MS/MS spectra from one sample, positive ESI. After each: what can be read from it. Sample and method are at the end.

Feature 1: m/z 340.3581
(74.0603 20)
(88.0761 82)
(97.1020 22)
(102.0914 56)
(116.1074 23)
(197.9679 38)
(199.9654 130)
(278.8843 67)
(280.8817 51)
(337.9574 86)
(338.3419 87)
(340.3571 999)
Ion formula probably C22H46NO+. Retention 1074 s.

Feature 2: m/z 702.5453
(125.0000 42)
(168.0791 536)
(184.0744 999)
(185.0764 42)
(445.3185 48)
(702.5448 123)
Ion formula probably C39H77NO7P+. A better scan would help confirm this. Retention 1496 s.

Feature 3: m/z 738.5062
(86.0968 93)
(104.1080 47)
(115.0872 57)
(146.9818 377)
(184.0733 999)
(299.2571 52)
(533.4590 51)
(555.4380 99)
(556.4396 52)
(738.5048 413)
Ion formula probably C41H73NO8P+. Retention 1062 s.

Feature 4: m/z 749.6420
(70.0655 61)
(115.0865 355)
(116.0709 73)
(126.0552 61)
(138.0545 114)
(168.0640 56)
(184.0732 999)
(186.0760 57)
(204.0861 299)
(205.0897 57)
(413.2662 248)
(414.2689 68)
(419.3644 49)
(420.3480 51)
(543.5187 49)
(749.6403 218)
Small ions: 138.0545 C7H8NO2+, 116.0709 C5H10NO2+, 115.0865 C5H11N2O+. Retention 1021 s.

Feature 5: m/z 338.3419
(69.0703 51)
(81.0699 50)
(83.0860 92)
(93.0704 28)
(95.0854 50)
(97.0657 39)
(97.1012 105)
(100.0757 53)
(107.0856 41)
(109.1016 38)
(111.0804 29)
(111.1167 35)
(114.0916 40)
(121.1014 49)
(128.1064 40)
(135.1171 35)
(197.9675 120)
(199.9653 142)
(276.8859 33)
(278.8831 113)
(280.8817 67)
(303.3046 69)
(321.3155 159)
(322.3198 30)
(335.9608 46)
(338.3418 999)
Precursor loses NH3 to 321.3155, H2O + NH3 to 303.3046. Tentatively the lipid FA 22:1 amide (C22H43NO, [M+H]+). Retention 1042 s.

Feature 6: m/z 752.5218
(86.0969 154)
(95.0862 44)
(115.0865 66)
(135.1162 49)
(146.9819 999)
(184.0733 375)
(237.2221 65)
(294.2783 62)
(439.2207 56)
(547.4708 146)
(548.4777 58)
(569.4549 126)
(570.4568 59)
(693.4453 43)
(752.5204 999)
C40H76NNaO8P+; most likely C40H76NO8P as [M+Na]+. No structure assigned. Retention 1085 s.

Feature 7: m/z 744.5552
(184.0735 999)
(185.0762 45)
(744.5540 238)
Ion formula probably C41H79NO8P+. Retention 1251 s.

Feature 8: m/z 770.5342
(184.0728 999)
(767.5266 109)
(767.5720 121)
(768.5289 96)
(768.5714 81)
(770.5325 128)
Likely the lipid PC 34:4;O (C42H76NO9P, [M+H]+). Retention 1029 s.

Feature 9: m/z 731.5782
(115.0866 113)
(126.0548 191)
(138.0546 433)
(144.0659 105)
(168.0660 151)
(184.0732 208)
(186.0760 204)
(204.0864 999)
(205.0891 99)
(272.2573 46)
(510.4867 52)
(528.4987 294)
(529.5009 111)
Precursor loses C8H13NO5 to 528.4987. Ion formula probably C40H79N2O9+. Retention 992 s.
Candidates for C40H78N2O9 [M+H]+, with the chance of each: CCCCCCCCCCCCCCCC(=O)NC(COC1OC(CO)C(O)C(O)C1NC(C)=O)C(O)C(O)CCCCCCCCCC(C)C (in silico) 0.11; CCCCCCCCCCCCCCC(=O)NC(COC1OC(CO)C(O)C(O)C1NC(C)=O)C(O)C(O)CCCCCCCCCCC(C)C (in silico) 0.04; not listed 0.85

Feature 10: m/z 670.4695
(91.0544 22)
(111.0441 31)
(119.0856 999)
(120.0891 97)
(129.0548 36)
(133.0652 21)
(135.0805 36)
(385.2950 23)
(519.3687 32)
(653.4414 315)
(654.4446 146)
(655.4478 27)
Precursor loses NH3 to 653.4414. Ion formula probably C40H64NO7+. Retention 1092 s.

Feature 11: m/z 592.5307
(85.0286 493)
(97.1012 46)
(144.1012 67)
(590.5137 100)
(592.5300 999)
Tentatively the lipid CAR 30:2 (C37H69NO4, [M+H]+). Retention 1083 s.

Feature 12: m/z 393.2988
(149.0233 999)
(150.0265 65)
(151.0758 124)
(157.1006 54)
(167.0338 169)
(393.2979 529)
C22H42NaO4+; most likely C22H42O4 as [M+Na]+. No structure assigned. Retention 1019 s.

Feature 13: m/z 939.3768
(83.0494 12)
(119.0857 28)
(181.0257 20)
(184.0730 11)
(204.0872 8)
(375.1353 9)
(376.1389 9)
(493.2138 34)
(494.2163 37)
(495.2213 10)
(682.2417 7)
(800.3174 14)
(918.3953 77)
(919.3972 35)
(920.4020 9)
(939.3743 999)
Small ions: 119.0857 C9H11+, 83.0494 C5H7O+. Retention 989 s.

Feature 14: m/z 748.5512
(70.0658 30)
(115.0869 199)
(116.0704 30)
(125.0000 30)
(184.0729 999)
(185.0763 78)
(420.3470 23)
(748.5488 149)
Likely the lipid PC 32:1;O (C40H78NO9P, [M+H]+). Retention 993 s.

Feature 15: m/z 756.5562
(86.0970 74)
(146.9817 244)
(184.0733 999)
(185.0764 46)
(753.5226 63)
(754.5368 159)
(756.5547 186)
C42H79NO8P+; most likely C42H78NO8P as [M+H]+. No structure assigned. Class: Glycerophospholipids. Retention 1301 s.

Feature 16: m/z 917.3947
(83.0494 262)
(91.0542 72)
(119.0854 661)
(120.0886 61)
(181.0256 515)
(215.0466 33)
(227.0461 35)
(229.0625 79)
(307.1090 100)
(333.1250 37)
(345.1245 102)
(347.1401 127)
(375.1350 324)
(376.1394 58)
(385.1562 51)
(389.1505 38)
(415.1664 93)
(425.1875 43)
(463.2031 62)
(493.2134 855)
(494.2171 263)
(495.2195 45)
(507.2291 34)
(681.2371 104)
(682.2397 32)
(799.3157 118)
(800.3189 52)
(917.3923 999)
Small ions: 119.0854 C9H11+, 91.0542 C7H7+, 83.0494 C5H7O+. Retention 989 s.

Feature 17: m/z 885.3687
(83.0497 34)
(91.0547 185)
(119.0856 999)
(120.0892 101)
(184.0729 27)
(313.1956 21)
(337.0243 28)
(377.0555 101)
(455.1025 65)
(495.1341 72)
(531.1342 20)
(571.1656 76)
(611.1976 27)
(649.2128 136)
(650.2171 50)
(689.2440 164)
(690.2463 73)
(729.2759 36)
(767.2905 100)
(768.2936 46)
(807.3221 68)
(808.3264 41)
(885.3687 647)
[M+H]+ of C53H58O8P2; best candidate, uncertain: CC(C)(c1ccccc1)c1ccc(OP2(=O)OCC3(CO2)COP(=O)(Oc2ccc(C(C)(C)c4ccccc4)cc2C(C)(C)c2ccccc2)OC3)c(C(C)(C)c2ccccc2)c1. A better scan would help confirm this. Retention 1015 s.
Candidates for C53H58O8P2 [M+H]+, with the chance of each: CC(C)(c1ccccc1)c1ccc(OP2(=O)OCC3(CO2)COP(=O)(Oc2ccc(C(C)(C)c4ccccc4)cc2C(C)(C)c2ccccc2)OC3)c(C(C)(C)c2ccccc2)c1 0.52; not listed 0.48

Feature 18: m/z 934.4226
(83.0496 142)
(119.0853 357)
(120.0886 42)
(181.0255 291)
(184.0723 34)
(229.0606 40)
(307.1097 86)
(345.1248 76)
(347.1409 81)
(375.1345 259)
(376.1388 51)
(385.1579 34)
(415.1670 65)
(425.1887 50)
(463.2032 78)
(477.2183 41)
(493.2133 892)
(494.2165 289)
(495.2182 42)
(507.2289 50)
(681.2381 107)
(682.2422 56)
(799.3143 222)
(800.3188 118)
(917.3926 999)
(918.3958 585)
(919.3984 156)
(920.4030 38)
Small ions: 119.0853 C9H11+, 83.0496 C5H7O+. Retention 990 s.

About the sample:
Source: Aplysina (sponge)
Material: frozen sponge tissue
Extract: dichloromethane-methanol (1:1)
Method: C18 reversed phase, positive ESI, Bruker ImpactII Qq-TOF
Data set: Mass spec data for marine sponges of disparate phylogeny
